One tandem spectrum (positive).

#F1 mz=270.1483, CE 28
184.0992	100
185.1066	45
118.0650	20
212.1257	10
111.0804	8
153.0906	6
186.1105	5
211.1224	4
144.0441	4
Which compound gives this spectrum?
By mass alone: 118.0650 C8H8N+, 111.0804 C7H11O+. No formula scored well. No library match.
